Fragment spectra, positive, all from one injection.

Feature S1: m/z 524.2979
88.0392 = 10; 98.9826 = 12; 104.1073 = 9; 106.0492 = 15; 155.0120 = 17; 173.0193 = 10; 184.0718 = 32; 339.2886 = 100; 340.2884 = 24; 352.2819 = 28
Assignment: A weak lead: LPS 18:1, C24H46NO9P, [M+H]+. Retention time: 6.7 min.
Annotated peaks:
  88.0392 C3H6NO2+
  104.1073 C5H14NO+
  106.0492 C3H8NO3+
  184.0718 C9H12O4+•
  339.2886 C21H39O3+
  352.2819 C21H38NO3+

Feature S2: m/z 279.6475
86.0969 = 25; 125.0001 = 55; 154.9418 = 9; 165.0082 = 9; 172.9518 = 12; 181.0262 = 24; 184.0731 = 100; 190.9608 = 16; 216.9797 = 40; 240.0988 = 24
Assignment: Formula: undetermined. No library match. Retention time: 6.4 min.

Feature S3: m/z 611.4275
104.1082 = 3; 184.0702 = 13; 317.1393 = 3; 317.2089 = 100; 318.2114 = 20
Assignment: Ion formula probably C36H60NaO6+. Retention time: 6.9 min.

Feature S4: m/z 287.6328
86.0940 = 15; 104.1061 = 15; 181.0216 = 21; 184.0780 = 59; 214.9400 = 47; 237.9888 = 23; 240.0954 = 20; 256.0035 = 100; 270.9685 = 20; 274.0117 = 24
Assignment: Formula: undetermined. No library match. Retention time: 6.4 min.

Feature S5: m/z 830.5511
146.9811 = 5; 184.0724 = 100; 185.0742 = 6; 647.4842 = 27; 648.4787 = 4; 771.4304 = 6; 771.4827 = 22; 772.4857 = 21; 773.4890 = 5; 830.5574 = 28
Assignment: Ion formula probably C42H82NNaO11P+. Retention time: 7.8 min.
Annotated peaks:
  146.9811 C2H5NaO4P+
  648.4787 C36H67NNaO7+
  830.5574 C42H82NNaO11P+ precursor

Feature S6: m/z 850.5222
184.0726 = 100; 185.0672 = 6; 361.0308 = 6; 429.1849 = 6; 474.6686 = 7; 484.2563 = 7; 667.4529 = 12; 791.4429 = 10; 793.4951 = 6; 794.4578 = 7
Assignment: Likely the lipid PC 38:8;O3 (C46H76NO11P, [M+H]+). Retention time: 9.0 min.
Annotated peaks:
  184.0726 C5H15NO4P+
  361.0308 C13H14O10P+
  429.1849 C31H25O2+
  794.4578 C42H69NO11P+ (loss of C4H8)

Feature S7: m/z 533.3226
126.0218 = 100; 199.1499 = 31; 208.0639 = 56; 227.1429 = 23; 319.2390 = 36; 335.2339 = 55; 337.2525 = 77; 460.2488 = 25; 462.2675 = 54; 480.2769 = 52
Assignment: Ion C26H49N2O7S+, likely [M+NH4]+ of C26H45NO7S; structure open. Class: Steroids and steroid derivatives. This scan alone may not settle the call. Retention time: 4.3 min.
Possible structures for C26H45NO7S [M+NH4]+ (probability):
  taurohyocholic acid, CC(CCC(=O)NCCS(=O)(=O)O)C1CCC2C3C(O)C(O)C4CC(O)CCC4(C)C3CCC12C: 24%
  CC(CCC(=O)NCCS(=O)(=O)O)C1CCC2C3(O)CCC4CC(O)CCC4(C)C3CC(O)C12C: 5%
  CC(CCC(=O)NCCS(=O)(=O)O)C1CCC2(O)C3C(O)CC4CC(O)CCC4(C)C3CCC12C: 4%
  not listed: 67%
Annotated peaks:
  126.0218 C2H8NO3S+
  208.0639 C7H14NO4S+
  227.1429 C16H19O+
  319.2390 C16H35N2O2S+
  335.2339 C16H35N2O3S+
  460.2488 C23H40O7S+•
  462.2675 C26H40NO4S+ (loss of H9NO3)
  480.2769 C26H42NO5S+ (loss of 2 H2O + NH3)

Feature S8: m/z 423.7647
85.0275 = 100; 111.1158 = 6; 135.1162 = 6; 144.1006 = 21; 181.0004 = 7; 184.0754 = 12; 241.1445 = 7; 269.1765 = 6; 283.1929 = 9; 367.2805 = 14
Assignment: Fragments with one fitting formula: 135.1162 C10H15+, 111.1158 C8H15+, 85.0275 C4H5O2+. Formula: undetermined. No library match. Retention time: 7.9 min.

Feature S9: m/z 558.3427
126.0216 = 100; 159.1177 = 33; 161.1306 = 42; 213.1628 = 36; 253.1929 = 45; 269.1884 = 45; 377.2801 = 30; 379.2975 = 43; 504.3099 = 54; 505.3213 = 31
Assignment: Ion C29H52NO7S+, likely [M+H]+ of C29H51NO7S; structure open. Retention time: 4.9 min.
Possible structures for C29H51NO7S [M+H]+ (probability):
  CC(CCCC(C)C1CCC2C3C(O)CC4CC(O)CC(O)C4(C)C3CCC12C)C(=O)NCCS(=O)(=O)O: 8%
  CC(CCCC(C)C1CCC2C3C(O)CC4CC(O)CCC4(C)C3CC(O)C12C)C(=O)NCCS(=O)(=O)O: 4%
  not listed: 88%
Annotated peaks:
  126.0216 C2H8NO3S+
  213.1628 C16H21+
  269.1884 C19H25O+
  379.2975 C27H39O+
  505.3213 C29H47NO4S+•

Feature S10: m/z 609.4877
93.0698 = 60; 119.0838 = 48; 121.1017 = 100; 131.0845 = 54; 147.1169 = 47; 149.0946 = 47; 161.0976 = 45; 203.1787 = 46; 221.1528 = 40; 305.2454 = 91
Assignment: The ion at 305.2454 would be the monomer if this is a proton-bound dimer. Fragments with one fitting formula: 147.1169 C11H15+, 131.0845 C10H11+, 121.1017 C9H13+, 93.0698 C7H9+. Formula: undetermined. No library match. Retention time: 8.2 min.

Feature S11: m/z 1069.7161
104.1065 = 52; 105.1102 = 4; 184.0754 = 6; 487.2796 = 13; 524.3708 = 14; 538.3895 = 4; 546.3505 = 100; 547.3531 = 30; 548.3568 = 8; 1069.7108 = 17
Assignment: Ion formula C52H108N2NaO14P2+; adduct and structure open. Some main peaks are unassigned, so the spectrum may be mixed. Retention time: 7.4 min.

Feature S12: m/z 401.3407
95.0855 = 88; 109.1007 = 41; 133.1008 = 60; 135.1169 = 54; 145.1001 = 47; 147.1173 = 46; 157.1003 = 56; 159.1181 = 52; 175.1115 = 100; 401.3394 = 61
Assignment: Candidate ion formulas, none certain: C27H45O2+ 0.93. Assuming C27H45O2+: fragments: 175.1115 C12H15O+, 157.1003 C12H13+, 147.1173 C11H15+, 145.1001 C11H13+, 135.1169 C10H15+, 133.1008 C10H13+, 109.1007 C8H13+, 95.0855 C7H11+. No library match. Retention time: 9.3 min.

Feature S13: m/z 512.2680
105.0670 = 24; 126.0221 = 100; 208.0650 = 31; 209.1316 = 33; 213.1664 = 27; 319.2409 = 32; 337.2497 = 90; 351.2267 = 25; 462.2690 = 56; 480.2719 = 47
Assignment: Formula: undetermined. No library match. Retention time: 4.7 min.

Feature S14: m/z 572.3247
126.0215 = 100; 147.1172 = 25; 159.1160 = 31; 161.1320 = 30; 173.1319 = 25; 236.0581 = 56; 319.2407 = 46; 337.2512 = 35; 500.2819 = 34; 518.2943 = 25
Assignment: Ion C29H50NO8S+, likely [M+H]+ of C29H49NO8S; structure open. Class: Steroids and steroid derivatives. Retention time: 4.4 min.
Annotated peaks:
  126.0215 C2H8NO3S+
  147.1172 C11H15+
  159.1160 C12H15+
  161.1320 C12H17+
  173.1319 C13H17+
  236.0581 C8H14NO5S+
  500.2819 C29H42NO4S+ (loss of H8O4)
  518.2943 C29H44NO5S+ (loss of 3 H2O)

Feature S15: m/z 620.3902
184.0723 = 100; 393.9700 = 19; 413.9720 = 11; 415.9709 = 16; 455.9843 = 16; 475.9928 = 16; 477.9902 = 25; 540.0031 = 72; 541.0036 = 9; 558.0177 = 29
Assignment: Ion formula probably C31H59NO9P+. Retention time: 7.2 min.

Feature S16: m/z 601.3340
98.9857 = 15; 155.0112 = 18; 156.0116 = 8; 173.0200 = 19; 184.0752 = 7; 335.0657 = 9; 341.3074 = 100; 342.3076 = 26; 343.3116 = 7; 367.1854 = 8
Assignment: Ion formula C27H54O12P+; adduct and structure open. This scan alone may not settle the call. Retention time: 7.1 min.

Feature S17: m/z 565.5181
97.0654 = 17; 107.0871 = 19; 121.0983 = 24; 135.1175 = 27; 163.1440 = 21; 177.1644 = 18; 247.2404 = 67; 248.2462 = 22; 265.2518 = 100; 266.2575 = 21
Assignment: Ion formula probably C36H69O4+. This spectrum alone may not be enough to confirm it. Retention time: 8.8 min.
Annotated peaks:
  97.0654 C6H9O+
  135.1175 C10H15+
  247.2404 C18H31+
  265.2518 C18H33O+

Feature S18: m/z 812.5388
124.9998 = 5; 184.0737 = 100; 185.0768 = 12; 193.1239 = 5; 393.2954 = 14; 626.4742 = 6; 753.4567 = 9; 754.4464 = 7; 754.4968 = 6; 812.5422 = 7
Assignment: Ion formula probably C44H79NO10P+. Class: Glycerophospholipids. Retention time: 9.5 min.
Annotated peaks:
  124.9998 C2H6O4P+
  184.0737 C5H15NO4P+
  754.4968 C41H73NO9P+ (loss of C3H6O)
  812.5422 C44H79NO10P+ precursor

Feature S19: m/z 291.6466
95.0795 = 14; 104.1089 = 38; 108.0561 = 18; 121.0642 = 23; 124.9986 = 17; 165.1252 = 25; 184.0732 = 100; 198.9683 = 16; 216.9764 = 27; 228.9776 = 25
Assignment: Formula: undetermined. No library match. Retention time: 6.5 min.

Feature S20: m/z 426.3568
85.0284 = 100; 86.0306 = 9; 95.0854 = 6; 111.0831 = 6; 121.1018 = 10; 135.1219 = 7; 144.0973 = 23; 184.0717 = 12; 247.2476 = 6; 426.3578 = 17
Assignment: Ion formula C25H48NO4+; adduct and structure open. This scan alone may not settle the call. Retention time: 7.9 min.
Annotated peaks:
  85.0284 C4H5O2+
  95.0854 C7H11+
  121.1018 C9H13+
  184.0717 C9H12O4+•
  426.3578 C25H48NO4+ precursor

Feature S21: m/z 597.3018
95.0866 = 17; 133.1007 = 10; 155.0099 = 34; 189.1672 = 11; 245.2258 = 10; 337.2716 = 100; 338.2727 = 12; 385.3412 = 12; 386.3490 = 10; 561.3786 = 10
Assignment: A weak lead: LPI 18:2, C27H49O12P, [M+H]+. Retention time: 6.2 min.
Annotated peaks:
  133.1007 C10H13+
  155.0099 C3H8O5P+
  245.2258 C18H29+
  337.2716 C21H37O3+

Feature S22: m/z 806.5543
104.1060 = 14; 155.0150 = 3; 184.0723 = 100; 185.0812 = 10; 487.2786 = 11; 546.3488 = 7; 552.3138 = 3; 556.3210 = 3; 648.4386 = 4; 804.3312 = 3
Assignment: Ion formula probably C42H81NO11P+. Class: Glycerophospholipids. Retention time: 7.3 min.
Annotated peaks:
  104.1060 C5H14NO+
  184.0723 C5H15NO4P+
  185.0812 C9H13O4+
  487.2786 C25H44O7P+

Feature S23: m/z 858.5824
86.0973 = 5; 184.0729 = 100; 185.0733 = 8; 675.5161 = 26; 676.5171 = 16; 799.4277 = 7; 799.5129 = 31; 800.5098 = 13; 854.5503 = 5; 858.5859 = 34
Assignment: Ion C46H85NO11P+, likely [M+H]+ of C46H84NO11P; structure open. This scan alone may not settle the call. Retention time: 8.7 min.
Annotated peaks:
  184.0729 C5H15NO4P+
  675.5161 C41H71O7+
  799.5129 C43H76O11P+ (loss of C3H9N)
  858.5859 C46H85NO11P+ precursor

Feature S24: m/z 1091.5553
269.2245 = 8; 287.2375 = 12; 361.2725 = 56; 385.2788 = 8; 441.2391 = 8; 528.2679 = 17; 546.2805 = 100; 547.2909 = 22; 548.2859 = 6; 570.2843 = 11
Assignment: Ion formula C52H89N2O18P2+; adduct and structure open. This ion alone may not settle the call. Some main peaks are unassigned, so the spectrum may be mixed. Retention time: 6.3 min.

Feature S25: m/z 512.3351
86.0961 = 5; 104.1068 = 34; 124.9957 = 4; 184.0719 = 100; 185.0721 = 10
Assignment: A weak lead: LPC 16:0;O, C24H50NO8P, [M+H]+. Retention time: 6.2 min.
Annotated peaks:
  86.0961 C5H12N+
  104.1068 C5H14NO+
  184.0719 C5H15NO4P+

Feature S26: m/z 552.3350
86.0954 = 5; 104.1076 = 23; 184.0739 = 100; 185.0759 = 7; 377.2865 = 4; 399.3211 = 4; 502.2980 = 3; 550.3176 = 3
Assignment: Fragments with one fitting formula: 104.1076 C5H14NO+, 86.0954 C5H12N+. Often a marker: 104.1076 (choline); isomers are possible. Formula: undetermined. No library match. Retention time: 5.1 min.

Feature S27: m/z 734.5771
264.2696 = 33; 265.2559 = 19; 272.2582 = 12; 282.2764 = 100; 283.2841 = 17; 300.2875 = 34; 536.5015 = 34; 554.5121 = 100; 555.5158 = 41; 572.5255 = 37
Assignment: Ion C40H80NO10+, likely [M+H]+ of C40H79NO10; structure open. This scan alone may not settle the call. Retention time: 9.9 min.
Annotated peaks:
  272.2582 C16H34NO2+
  300.2875 C18H38NO2+
  536.5015 C34H66NO3+
  554.5121 C34H68NO4+
  572.5255 C34H70NO5+

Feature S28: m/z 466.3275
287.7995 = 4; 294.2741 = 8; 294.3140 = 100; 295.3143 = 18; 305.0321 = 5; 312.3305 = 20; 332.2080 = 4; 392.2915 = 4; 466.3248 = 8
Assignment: Candidate ion formulas, none certain: C23H49NO6P+ 0.21. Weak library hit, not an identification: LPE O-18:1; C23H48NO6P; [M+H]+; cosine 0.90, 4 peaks. Retention time: 7.4 min.

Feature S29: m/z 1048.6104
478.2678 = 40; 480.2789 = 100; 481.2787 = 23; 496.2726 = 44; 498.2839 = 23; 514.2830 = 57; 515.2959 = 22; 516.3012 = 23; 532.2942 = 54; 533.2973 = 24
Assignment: [2M+NH4]+ of C26H45NO7S; a weak lead is taurohyocholic acid, CC(CCC(=O)NCCS(=O)(=O)O)C1CCC2C3C(O)C(O)C4CC(O)CCC4(C)C3CCC12C or something close to it. This ion alone may not settle the call. Retention time: 4.3 min.
Annotated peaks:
  478.2678 C28H36N3O4+

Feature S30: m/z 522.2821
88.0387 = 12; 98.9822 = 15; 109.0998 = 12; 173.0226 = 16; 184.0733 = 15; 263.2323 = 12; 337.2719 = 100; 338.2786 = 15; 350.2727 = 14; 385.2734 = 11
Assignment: A weak lead: LPS 18:2, C24H44NO9P, [M+H]+. Retention time: 6.3 min.
Annotated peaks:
  88.0387 C3H6NO2+
  184.0733 C5H15NO4P+
  337.2719 C21H37O3+

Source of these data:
Species: Mus musculus
Acquired on: maXis
Study design: Blood samples from antibiotic-treated mice were profiled by mass spectrometry.
Sample: method: maXis qTOF; material: blood
Title: Antibiotic Mice blood 2.11.19
Repository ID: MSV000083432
